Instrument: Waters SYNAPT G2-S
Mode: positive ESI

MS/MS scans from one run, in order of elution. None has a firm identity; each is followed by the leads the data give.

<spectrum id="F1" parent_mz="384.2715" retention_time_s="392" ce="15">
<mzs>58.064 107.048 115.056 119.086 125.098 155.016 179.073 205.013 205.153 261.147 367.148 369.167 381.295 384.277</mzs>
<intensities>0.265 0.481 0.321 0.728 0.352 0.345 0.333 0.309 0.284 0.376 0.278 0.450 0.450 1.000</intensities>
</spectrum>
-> Best ion formula, uncertain: C21H38NO5+. Some main peaks are unassigned, so the spectrum may be mixed.

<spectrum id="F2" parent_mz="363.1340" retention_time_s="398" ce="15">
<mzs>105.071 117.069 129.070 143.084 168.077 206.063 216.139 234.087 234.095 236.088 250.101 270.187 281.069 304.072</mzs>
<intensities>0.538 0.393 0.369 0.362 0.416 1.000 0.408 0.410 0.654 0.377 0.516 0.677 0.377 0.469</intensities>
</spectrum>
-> Precursor loses C5H7NO3 to 234.095. By mass alone: 129.070 C10H9+, 105.071 C8H9+. Formula: undetermined. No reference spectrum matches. The spectrum may be mixed.

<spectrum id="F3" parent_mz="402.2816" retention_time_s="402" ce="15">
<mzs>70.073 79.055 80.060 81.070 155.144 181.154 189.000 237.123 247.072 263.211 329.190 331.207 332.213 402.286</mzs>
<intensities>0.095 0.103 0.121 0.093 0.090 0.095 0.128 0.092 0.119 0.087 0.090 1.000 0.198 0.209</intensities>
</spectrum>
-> By mass alone: 81.070 C6H9+, 79.055 C6H7+. Formula: undetermined. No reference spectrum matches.

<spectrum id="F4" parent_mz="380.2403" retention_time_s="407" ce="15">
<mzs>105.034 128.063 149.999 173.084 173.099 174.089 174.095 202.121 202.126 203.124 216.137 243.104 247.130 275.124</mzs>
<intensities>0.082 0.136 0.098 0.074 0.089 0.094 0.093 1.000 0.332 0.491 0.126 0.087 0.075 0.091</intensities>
<annotation>"C7H5O+" "C10H8+•" "" "" "" "" "" "" "" "" "C14H18NO+" "" "" ""</annotation>
</spectrum>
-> Best ion formula, uncertain: C21H34NO5+. (p = 0.68)

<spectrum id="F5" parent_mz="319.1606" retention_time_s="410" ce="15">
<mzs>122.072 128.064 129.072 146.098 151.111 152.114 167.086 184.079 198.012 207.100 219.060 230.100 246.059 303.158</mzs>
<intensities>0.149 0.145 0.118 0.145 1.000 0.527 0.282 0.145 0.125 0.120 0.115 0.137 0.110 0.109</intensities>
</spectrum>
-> Formula: undetermined. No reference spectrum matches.

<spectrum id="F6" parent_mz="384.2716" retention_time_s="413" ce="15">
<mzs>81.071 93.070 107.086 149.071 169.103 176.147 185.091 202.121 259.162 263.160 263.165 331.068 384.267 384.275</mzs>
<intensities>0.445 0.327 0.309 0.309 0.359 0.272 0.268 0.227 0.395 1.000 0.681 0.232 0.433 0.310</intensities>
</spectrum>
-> By mass alone: 107.086 C8H11+, 93.070 C7H9+, 81.071 C6H9+. Formula: undetermined. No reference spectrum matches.

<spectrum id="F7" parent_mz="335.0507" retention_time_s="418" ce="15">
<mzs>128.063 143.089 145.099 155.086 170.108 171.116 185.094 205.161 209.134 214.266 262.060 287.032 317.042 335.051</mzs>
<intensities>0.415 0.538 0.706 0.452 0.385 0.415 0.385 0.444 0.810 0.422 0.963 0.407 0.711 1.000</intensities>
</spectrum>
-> The ion is C17H12NaO6+. This ion alone may not settle the call. Some main peaks are unassigned, so the spectrum may be mixed.

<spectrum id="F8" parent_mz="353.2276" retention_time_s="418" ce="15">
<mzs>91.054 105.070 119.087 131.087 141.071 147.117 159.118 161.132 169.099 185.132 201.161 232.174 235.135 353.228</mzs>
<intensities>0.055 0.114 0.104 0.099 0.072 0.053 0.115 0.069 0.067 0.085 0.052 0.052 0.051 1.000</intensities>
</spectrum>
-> By mass alone: 161.132 C12H17+, 159.118 C12H15+, 147.117 C11H15+, 131.087 C10H11+, 105.070 C8H9+, 91.054 C7H7+. Formula: undetermined. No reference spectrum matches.
